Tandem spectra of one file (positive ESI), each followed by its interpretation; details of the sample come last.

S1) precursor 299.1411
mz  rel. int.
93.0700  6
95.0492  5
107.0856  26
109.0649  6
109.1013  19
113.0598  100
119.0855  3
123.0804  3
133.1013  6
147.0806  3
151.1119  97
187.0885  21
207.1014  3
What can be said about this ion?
Fragments with one fitting formula: 151.1119 C10H15O+, 133.1013 C10H13+, 113.0598 C6H9O2+, 109.1013 C8H13+, 109.0649 C7H9O+, 107.0856 C8H11+, 95.0492 C6H7O+, 93.0700 C7H9+. Formula candidates: C15H24O4P+ (100% of fragment height); C16H24ClO3+ (100% of fragment height). It comes off at 8.9 min.

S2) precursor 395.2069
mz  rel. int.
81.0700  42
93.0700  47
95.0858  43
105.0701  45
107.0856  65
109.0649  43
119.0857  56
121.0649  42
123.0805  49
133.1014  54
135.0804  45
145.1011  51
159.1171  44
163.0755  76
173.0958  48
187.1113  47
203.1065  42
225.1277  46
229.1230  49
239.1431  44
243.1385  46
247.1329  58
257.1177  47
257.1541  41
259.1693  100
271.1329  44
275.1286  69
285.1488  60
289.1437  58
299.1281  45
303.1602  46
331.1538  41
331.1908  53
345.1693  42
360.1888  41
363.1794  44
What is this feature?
Losses from the precursor: CH2O2 + H2O to 331.1908. Tentative composition C21H31O7+. It comes off at 9.3 min.

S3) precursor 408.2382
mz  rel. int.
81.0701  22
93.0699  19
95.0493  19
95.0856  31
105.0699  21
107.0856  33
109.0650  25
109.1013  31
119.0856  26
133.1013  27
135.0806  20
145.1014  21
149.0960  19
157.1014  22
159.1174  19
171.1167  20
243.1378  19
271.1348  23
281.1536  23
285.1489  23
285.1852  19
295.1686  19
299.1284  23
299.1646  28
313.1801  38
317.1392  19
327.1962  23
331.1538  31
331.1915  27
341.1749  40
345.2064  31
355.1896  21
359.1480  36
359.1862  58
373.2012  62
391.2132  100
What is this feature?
Losses from the precursor: H2O + NH3 to 373.2012. Composition C22H34NO6+; not identified further. It comes off at 9.5 min.

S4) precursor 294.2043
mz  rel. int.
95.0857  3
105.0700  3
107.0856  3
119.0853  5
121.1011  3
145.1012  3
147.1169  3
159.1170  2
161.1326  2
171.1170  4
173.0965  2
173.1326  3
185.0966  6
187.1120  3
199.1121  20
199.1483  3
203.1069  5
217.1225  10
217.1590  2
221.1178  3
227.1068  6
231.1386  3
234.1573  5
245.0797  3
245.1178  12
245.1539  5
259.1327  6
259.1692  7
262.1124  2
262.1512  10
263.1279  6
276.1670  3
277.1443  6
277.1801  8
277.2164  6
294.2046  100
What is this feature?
Composition C15H29NNaO3+; not identified further. This ion alone may not settle the call. It comes off at 9.5 min.

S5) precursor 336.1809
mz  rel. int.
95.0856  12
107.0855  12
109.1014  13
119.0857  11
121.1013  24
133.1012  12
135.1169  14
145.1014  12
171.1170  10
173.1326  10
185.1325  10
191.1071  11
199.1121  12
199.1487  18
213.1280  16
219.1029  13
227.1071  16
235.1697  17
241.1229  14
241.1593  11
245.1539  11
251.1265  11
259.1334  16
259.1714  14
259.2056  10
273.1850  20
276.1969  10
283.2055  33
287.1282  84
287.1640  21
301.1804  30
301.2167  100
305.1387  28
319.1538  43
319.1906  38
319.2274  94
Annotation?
Losses from the precursor: NH3 to 319.1538, CH5N to 305.1387, C8H13NO5 to 133.1012. Likely formula C18H22O5 ([M+NH4]+, ion C18H26NO5+). It comes off at 9.6 min.

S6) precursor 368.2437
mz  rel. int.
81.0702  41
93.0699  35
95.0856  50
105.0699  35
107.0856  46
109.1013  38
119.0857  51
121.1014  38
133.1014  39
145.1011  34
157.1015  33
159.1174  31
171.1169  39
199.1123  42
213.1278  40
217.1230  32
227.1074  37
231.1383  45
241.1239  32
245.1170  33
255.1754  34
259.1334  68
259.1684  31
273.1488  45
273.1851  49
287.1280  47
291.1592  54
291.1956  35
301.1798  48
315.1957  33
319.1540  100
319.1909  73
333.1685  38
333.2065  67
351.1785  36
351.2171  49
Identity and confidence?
Losses from the precursor: NH3 to 351.2171, H2O + NH3 to 333.2065. Likely formula C20H30O5 ([M+NH4]+, ion C20H34NO5+). It comes off at 9.8 min.

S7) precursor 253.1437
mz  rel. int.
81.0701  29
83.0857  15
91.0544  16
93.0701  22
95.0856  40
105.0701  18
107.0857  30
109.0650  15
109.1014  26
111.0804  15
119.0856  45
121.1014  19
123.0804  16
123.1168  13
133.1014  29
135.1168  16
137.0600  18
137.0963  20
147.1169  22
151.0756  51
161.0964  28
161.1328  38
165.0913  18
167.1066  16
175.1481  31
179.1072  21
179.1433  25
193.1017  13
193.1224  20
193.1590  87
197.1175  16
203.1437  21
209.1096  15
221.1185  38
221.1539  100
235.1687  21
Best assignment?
Losses from the precursor: CH4O to 221.1185, C2H4O2 to 193.1224, C2H2O3 to 179.1433, C6H10O4 to 107.0857. Fragments with one fitting formula: 161.1328 C12H17+, 151.0756 C9H11O2+, 133.1014 C10H13+, 119.0856 C9H11+, 109.1014 C8H13+, 107.0857 C8H11+, 95.0856 C7H11+, 81.0701 C6H9+. Formula candidates: C14H21O4+ (91% of fragment height). The first would be C14H20O4 as [M+H]+. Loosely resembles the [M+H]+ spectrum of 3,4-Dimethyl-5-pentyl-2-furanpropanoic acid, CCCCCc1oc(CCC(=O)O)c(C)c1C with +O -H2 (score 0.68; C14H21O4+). It comes off at 9.9 min.

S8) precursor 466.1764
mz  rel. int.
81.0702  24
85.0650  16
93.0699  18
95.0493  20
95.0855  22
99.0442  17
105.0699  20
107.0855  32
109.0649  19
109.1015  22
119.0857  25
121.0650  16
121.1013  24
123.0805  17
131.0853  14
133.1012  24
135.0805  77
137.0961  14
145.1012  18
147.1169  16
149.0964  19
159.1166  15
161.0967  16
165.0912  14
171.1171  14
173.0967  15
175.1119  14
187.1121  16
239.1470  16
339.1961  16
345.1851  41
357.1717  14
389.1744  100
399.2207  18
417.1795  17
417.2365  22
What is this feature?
Fragments with one fitting formula: 135.0805 C9H11O+, 133.1012 C10H13+, 121.1013 C9H13+, 119.0857 C9H11+, 109.1015 C8H13+, 107.0855 C8H11+, 95.0855 C7H11+, 81.0702 C6H9+. It comes off at 9.9 min.

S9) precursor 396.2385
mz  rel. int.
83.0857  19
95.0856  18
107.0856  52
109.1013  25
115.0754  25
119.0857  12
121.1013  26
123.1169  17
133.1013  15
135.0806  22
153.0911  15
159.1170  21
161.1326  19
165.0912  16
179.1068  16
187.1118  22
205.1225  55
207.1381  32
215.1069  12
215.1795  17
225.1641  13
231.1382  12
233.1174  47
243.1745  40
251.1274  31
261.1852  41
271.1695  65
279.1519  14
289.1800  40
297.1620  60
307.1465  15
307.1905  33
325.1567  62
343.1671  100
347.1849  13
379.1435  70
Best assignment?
Likely formula C21H30O6 ([M+NH4]+, ion C21H34NO6+). A better scan would help confirm this. It comes off at 10.0 min.

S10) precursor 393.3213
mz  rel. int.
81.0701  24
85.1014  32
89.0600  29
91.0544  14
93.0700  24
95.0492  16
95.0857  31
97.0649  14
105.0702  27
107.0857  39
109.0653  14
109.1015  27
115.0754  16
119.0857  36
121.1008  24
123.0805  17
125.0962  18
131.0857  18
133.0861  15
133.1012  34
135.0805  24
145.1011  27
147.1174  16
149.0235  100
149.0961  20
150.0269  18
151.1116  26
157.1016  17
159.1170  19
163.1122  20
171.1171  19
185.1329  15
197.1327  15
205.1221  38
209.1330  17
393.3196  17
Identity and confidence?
Tentative composition C21H45O6+. This ion alone may not settle the call. It comes off at 10.5 min.

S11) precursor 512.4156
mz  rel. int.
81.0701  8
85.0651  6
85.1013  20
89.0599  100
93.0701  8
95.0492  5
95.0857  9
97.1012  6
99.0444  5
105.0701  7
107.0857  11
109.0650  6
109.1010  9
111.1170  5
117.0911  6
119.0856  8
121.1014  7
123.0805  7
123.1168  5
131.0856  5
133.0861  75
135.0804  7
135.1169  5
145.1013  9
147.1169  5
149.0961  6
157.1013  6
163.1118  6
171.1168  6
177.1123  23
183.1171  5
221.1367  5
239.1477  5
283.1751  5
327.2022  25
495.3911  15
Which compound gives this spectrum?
[M+NH4]+ of C26H54O8; a weak lead is Dodecylheptaglycol, CCCCCCCCCCCCOCCOCCOCCOCCOCCOCCOCCO or something close to it. It comes off at 10.5 min.
Chance of each structure for C26H54O8 [M+NH4]+: Dodecylheptaglycol, CCCCCCCCCCCCOCCOCCOCCOCCOCCOCCOCCO, p=0.64 | not listed, p=0.36

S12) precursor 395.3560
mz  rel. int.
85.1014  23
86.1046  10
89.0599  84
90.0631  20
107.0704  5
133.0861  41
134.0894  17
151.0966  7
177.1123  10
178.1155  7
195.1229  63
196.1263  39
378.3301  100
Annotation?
Losses from the precursor: NH3 to 378.3301. Likely formula C21H44O5 ([M+NH4]+, ion C21H48NO5+). What was isolated is the M+1 isotope of that ion. It comes off at 10.8 min.

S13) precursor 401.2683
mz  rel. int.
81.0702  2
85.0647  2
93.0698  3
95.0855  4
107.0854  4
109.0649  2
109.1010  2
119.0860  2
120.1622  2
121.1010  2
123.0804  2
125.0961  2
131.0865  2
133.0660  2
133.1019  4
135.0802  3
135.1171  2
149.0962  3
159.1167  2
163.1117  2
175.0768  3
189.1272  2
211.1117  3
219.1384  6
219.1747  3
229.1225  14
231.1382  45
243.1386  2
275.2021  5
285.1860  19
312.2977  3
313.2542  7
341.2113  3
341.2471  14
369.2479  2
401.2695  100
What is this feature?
Losses from the precursor: C2H4O2 to 341.2471. Likely formula C25H36O4 ([M+H]+, ion C25H37O4+). It comes off at 10.8 min.

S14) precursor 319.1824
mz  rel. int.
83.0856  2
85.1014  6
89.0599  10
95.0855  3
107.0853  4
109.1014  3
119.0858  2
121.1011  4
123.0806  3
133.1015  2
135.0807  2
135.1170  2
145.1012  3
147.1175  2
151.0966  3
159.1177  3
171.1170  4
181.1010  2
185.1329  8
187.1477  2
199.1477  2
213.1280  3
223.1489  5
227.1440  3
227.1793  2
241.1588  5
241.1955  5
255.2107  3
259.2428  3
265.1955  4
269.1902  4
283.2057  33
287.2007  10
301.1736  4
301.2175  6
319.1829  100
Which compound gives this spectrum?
Losses from the precursor: HCl to 283.2057. Fragments with one fitting formula: 171.1170 C13H15+, 151.0966 C6H15O4+, 121.1011 C9H13+, 109.1014 C8H13+, 107.0853 C8H11+, 95.0855 C7H11+, 89.0599 C4H9O2+, 85.1014 C6H13+. It comes off at 10.8 min.

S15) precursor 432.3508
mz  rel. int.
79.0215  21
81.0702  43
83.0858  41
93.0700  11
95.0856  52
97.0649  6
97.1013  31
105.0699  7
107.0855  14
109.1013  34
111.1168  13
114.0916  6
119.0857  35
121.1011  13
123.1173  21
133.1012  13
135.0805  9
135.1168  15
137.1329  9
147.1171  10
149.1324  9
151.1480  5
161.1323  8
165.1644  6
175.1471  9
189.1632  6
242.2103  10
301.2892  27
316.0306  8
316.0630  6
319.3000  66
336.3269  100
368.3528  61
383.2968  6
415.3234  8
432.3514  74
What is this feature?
Tentative composition C24H50NO3S+. It comes off at 11.7 min.

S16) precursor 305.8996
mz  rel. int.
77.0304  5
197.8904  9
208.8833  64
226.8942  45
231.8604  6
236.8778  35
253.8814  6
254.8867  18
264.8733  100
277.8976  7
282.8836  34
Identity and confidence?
Likely inorganic or metal-containing ion. It comes off at 13.0 min.

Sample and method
Source given for the study: Ocean Environmental Samples
Mass spectrometer: Q Exactive
Run details: method: Q Exactive
Dataset: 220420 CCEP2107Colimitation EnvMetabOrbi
